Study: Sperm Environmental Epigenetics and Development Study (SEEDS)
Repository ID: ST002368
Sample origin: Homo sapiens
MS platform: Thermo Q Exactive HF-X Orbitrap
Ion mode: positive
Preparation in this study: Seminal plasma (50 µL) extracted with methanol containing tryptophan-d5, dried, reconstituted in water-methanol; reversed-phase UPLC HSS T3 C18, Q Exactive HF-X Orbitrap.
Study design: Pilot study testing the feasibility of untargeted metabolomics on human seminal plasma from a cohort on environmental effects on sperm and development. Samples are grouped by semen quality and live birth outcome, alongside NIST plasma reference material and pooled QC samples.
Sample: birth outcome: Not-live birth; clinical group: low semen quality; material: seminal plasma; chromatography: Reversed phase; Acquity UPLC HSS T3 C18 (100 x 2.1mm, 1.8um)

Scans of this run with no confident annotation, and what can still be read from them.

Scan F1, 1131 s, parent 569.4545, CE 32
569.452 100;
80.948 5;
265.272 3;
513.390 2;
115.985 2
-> Composition C35H62NaO4+; not identified further. This ion alone may not settle the call.

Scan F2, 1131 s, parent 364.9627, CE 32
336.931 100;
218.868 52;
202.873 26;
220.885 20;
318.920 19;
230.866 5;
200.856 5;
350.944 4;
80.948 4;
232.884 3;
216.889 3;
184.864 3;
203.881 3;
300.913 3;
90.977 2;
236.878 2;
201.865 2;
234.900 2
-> Reads as inorganic or metal-containing ion.

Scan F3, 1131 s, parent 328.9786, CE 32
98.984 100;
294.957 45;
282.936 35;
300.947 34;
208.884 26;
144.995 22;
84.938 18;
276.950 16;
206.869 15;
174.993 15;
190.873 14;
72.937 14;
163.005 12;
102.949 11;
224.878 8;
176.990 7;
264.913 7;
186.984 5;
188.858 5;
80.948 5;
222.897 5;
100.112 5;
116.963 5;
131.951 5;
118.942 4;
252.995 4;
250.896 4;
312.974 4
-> Reads as inorganic or metal-containing ion.

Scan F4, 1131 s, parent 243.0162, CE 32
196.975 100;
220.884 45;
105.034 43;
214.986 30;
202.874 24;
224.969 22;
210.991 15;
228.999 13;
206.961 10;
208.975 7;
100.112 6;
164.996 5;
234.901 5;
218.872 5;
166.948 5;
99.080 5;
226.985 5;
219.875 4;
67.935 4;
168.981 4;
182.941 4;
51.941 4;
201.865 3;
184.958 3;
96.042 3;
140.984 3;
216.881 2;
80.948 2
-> Reads as inorganic or metal-containing ion.

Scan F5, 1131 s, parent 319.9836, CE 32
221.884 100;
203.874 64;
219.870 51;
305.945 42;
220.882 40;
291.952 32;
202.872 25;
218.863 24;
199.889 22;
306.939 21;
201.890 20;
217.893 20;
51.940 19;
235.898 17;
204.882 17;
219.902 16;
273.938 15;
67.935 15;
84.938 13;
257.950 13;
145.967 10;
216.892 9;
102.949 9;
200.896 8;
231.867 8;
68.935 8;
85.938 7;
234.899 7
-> Reads as inorganic or metal-containing ion.

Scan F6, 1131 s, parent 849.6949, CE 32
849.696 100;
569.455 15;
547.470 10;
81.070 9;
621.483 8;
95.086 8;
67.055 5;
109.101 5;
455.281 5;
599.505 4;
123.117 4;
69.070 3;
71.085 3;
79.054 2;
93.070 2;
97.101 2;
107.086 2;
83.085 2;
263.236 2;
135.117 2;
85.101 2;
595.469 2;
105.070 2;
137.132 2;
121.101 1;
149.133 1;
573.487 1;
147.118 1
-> Tentative composition C53H94NaO6+.
Fragment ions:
  67.055: C5H7+
  69.070: C5H9+
  71.085: C5H11+
  79.054: C6H7+
  81.070: C6H9+
  83.085: C6H11+
  85.101: C6H13+
  93.070: C7H9+
  95.086: C7H11+
  97.101: C7H13+
  105.070: C8H9+
  107.086: C8H11+
  109.101: C8H13+
  121.101: C9H13+
  123.117: C9H15+
  135.117: C10H15+
  137.132: C10H17+
  147.118: C11H15+
  149.133: C11H17+
  263.236: C16H32NaO+
  547.470: C33H64NaO4+
  569.455: C35H62NaO4+
  595.469: C37H64NaO4+
  599.505: C39H67O4+
  849.696: C53H94NaO6+ precursor

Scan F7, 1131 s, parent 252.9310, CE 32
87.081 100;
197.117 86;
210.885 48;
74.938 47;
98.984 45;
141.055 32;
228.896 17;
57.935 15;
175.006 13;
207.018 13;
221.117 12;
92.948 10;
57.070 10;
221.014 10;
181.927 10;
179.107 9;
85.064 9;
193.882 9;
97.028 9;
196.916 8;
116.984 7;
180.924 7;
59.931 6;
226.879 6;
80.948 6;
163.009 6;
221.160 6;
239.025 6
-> Mass differences fit C3H6 to 210.885. Formula: undetermined. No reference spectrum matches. The spectrum may be mixed.

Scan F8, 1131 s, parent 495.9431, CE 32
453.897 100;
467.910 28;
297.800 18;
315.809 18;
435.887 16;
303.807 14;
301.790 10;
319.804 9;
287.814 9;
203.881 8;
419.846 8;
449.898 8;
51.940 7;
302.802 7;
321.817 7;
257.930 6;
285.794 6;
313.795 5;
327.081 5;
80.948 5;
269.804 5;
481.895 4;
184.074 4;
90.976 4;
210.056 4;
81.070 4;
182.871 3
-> Reads as inorganic or metal-containing ion.

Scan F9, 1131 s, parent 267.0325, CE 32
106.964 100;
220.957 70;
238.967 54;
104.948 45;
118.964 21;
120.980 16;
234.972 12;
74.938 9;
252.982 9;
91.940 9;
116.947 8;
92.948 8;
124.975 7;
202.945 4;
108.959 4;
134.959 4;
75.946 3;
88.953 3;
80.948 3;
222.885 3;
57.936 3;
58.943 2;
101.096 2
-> Reads as inorganic or metal-containing ion. The spectrum may be mixed.

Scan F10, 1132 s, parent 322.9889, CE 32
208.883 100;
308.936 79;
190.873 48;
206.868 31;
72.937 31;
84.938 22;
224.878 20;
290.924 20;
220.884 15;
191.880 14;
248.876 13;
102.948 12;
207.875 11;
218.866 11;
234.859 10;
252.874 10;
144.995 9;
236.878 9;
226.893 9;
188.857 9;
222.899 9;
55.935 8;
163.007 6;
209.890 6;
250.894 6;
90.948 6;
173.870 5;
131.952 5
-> Reads as inorganic or metal-containing ion. The spectrum may be mixed.

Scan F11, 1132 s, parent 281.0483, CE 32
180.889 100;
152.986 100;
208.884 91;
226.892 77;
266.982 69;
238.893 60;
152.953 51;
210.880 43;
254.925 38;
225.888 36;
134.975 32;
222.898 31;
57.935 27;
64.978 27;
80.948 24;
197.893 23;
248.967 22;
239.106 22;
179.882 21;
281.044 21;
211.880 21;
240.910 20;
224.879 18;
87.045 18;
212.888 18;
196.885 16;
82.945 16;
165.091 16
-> Reads as inorganic or metal-containing ion.

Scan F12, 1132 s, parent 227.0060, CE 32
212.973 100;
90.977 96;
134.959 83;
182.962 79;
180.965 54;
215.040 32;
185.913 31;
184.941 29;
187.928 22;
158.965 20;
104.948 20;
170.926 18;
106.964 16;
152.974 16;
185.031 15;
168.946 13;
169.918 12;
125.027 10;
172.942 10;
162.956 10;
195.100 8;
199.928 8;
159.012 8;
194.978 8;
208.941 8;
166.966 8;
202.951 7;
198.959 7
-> Reads as inorganic or metal-containing ion. The spectrum may be mixed.

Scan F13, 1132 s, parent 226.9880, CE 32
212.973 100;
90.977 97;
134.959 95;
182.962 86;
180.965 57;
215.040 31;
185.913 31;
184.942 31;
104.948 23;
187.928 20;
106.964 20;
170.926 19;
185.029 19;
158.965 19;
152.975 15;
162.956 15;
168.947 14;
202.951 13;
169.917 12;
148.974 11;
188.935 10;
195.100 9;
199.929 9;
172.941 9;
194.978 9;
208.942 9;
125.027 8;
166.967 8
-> Reads as inorganic or metal-containing ion. The spectrum may be mixed.

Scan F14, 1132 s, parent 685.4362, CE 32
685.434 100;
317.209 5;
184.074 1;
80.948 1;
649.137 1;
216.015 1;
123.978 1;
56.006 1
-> Composition C42H63NaO4P+; not identified further. This ion alone may not settle the call.

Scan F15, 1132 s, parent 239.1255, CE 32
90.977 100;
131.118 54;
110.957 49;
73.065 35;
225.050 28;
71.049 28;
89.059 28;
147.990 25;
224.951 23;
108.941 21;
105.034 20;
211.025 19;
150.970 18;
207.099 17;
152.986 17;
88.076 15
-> By mass alone: 131.118 C6H15N2O+, 89.059 C4H9O2+, 88.076 C4H10NO+, 73.065 C4H9O+, 71.049 C4H7O+. Formula: undetermined. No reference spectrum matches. The spectrum may be mixed.

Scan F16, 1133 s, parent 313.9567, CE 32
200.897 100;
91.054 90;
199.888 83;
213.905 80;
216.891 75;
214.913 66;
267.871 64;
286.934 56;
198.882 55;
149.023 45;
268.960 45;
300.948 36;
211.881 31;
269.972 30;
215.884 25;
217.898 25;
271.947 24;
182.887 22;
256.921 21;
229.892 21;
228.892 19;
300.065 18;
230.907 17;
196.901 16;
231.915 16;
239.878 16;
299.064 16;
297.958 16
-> Reads as inorganic or metal-containing ion.

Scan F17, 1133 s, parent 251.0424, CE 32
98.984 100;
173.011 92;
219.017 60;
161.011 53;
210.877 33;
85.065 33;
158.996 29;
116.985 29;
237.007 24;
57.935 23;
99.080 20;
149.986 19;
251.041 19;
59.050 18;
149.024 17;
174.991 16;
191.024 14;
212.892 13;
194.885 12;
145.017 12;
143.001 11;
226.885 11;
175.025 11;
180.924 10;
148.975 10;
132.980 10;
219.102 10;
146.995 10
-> Mass differences fit CH4O to 219.017. By mass alone: 99.080 C6H11O+, 85.065 C5H9O+, 59.050 C3H7O+. Tentative formulas, best first: C8H12ClN2O5+ (score 0.10, explains 64%). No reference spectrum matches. The spectrum may be mixed.

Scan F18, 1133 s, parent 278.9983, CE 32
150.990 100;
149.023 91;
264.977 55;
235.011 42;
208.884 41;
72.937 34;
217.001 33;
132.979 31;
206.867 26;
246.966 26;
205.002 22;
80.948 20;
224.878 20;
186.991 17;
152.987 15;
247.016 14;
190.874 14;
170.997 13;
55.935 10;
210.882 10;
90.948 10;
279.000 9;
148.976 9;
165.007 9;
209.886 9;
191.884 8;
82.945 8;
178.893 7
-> Reads as inorganic or metal-containing ion. The spectrum may be mixed.

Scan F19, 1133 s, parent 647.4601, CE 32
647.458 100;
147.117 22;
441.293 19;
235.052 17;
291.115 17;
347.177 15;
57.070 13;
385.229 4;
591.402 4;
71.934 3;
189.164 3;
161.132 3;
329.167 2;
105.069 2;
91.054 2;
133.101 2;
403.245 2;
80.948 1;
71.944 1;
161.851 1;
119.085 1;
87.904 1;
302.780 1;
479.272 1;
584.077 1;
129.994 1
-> Tentatively Irgafos 168, CC(C)(C)c1ccc(OP(Oc2ccc(C(C)(C)C)cc2C(C)(C)C)Oc2ccc(C(C)(C)C)cc2C(C)(C)C)c(C(C)(C)C)c1 (C42H63O3P, [M+H]+).
Structure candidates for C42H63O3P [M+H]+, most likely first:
  Irgafos 168, CC(C)(C)c1ccc(OP(Oc2ccc(C(C)(C)C)cc2C(C)(C)C)Oc2ccc(C(C)(C)C)cc2C(C)(C)C)c(C(C)(C)C)c1: 0.61
  tris(3,5-ditert-butylphenyl) phosphite, CC(C)(C)c1cc(OP(Oc2cc(C(C)(C)C)cc(C(C)(C)C)c2)Oc2cc(C(C)(C)C)cc(C(C)(C)C)c2)cc(C(C)(C)C)c1: 0.04
  something else: 0.35
Fragment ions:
  57.070: C4H9+
  91.054: C7H7+
  105.069: C8H9+
  119.085: C9H11+
  133.101: C10H13+
  147.117: C11H15+
  161.132: C12H17+
  189.164: C14H21+
  235.052: C12H12O3P+
  291.115: C16H20O3P+
  347.177: C20H28O3P+
  647.458: C42H64O3P+ precursor
